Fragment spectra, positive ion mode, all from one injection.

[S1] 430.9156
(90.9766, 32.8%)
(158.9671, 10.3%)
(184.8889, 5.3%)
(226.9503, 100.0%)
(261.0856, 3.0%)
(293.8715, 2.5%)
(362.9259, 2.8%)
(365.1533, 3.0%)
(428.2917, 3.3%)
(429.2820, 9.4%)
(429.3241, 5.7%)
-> Likely inorganic or metal-containing ion. Estimated probability 0.80. RT 9.5 min.

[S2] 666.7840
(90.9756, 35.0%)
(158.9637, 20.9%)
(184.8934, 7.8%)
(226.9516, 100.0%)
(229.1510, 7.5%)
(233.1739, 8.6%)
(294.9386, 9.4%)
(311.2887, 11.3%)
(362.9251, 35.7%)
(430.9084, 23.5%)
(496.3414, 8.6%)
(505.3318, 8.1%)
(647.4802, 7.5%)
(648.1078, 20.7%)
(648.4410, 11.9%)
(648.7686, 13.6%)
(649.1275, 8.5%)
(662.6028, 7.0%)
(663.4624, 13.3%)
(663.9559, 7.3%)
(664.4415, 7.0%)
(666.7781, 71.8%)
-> Likely inorganic or metal-containing ion. Estimated probability 0.80. RT 9.9 min.

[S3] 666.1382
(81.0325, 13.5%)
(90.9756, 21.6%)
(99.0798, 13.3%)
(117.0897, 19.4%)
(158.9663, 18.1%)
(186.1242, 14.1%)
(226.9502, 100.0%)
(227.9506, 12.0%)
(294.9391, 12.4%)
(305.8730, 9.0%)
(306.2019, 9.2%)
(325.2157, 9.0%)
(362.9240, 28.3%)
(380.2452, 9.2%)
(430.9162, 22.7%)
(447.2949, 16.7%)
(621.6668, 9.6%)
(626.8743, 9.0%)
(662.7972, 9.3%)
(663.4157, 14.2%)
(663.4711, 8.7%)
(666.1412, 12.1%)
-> Likely inorganic or metal-containing ion. Estimated probability 0.80. RT 10.0 min.

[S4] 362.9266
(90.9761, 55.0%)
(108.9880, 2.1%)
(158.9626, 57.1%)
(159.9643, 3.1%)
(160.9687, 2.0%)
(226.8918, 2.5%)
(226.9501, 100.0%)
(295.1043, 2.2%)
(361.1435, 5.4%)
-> Likely inorganic or metal-containing ion. Estimated probability 0.80. RT 10.0 min.

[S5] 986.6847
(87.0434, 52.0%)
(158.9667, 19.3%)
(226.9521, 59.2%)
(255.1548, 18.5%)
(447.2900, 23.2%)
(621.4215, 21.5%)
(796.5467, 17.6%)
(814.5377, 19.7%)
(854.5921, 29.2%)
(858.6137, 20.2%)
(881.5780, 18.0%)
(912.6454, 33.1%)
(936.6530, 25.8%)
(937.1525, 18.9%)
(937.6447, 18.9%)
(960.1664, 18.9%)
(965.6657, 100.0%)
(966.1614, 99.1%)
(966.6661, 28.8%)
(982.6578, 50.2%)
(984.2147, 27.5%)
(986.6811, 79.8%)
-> Small ions: 87.0434 C4H7O2+. No confident formula. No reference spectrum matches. RT 10.0 min.

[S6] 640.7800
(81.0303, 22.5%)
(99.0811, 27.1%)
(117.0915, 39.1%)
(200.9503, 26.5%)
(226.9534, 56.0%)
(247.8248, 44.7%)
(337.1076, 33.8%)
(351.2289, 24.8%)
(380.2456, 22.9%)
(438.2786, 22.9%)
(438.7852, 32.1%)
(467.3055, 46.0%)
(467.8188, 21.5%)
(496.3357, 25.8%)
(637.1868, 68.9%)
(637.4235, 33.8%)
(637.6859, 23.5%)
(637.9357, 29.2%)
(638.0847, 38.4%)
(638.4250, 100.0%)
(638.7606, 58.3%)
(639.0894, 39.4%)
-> Small ions: 117.0915 C6H13O2+, 99.0811 C6H11O+. No confident formula. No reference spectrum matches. RT 9.8 min.

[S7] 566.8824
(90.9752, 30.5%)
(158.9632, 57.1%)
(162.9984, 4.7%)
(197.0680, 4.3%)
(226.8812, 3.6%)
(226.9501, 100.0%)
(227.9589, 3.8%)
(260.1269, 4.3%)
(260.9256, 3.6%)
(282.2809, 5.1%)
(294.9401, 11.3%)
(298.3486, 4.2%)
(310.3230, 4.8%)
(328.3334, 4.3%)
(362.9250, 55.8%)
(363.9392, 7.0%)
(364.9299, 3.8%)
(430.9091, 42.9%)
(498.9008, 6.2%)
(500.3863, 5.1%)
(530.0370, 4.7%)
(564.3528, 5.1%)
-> Likely inorganic or metal-containing ion. Estimated probability 0.80. RT 9.9 min.

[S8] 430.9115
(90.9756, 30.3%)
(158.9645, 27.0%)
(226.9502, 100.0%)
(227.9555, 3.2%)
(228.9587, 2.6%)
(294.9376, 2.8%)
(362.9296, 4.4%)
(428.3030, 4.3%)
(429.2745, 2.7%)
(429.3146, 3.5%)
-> Likely inorganic or metal-containing ion. Estimated probability 0.80. RT 10.0 min.

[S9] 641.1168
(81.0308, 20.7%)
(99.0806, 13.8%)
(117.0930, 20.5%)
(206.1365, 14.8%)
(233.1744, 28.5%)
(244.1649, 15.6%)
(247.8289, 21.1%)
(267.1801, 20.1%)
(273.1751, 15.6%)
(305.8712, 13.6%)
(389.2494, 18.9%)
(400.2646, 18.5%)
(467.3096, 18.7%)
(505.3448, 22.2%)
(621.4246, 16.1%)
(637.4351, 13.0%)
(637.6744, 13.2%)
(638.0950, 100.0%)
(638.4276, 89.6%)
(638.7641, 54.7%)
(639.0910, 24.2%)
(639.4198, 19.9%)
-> Best ion formula, uncertain: C30H25O16+. This scan alone may not settle the call. Some main peaks are unassigned, so the spectrum may be mixed. RT 9.8 min.

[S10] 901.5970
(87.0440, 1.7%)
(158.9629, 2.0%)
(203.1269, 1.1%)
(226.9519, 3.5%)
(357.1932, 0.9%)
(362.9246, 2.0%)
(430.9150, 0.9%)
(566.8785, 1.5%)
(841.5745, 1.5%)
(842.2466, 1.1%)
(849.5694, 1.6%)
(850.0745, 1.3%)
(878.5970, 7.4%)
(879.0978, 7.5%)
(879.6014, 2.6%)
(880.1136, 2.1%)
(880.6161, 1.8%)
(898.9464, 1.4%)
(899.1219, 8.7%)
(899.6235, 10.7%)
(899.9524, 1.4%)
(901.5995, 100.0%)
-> Mass differences fit C2H4O2 to 841.5745. Small ions: 87.0440 C4H7O2+. No confident formula. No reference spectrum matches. RT 9.5 min.

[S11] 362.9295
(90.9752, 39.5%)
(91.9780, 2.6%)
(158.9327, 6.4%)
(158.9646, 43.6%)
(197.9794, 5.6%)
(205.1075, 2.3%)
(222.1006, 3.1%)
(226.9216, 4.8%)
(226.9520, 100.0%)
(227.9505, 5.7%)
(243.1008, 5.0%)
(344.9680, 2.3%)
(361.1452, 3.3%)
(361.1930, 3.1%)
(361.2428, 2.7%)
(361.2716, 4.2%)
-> Likely inorganic or metal-containing ion. Estimated probability 0.80. RT 9.5 min.

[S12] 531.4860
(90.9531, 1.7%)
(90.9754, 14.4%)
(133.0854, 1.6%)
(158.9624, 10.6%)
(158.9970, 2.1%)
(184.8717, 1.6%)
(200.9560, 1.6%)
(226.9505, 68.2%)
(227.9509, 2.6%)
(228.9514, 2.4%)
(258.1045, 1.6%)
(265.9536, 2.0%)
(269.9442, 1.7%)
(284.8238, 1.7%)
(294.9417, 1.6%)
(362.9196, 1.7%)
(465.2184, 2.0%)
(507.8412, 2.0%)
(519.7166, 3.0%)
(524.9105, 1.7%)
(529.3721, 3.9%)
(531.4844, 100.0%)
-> Best ion formula, uncertain: C32H64N2NaO2+. Another ion of the same compound would help confirm this. RT 9.7 min.

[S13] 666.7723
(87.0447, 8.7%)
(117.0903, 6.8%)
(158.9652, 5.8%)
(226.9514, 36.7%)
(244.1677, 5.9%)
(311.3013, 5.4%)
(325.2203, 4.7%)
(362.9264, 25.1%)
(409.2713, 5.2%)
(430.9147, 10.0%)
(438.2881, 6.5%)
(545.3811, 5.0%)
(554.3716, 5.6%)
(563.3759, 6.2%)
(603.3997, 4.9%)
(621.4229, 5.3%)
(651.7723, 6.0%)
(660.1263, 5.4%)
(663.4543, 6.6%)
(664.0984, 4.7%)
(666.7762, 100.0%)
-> Likely inorganic or metal-containing ion. This scan alone may not settle the call. Estimated probability 0.78. RT 10.0 min.

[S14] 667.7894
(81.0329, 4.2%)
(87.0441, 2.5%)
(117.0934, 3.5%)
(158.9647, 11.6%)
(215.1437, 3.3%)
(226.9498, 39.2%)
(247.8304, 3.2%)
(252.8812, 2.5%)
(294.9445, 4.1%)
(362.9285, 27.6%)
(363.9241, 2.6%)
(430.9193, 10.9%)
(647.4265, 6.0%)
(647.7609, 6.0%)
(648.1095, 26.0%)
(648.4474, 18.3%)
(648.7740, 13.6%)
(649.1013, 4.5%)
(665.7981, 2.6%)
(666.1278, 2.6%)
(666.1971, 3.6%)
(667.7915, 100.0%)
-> Likely inorganic or metal-containing ion. This scan alone may not settle the call. Estimated probability 0.78. RT 9.9 min.

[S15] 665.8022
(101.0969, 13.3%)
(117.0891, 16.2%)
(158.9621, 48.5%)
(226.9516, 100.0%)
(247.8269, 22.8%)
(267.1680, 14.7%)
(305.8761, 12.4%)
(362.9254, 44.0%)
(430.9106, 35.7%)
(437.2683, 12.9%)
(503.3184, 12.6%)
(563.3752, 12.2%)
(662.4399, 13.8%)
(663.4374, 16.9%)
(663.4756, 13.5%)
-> Likely inorganic or metal-containing ion. Estimated probability 0.80. RT 9.9 min.

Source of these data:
Sample origin: Homo sapiens
Acquired on: maXis
Sample metadata: material: feces
Study: Danone fermentation study
MassIVE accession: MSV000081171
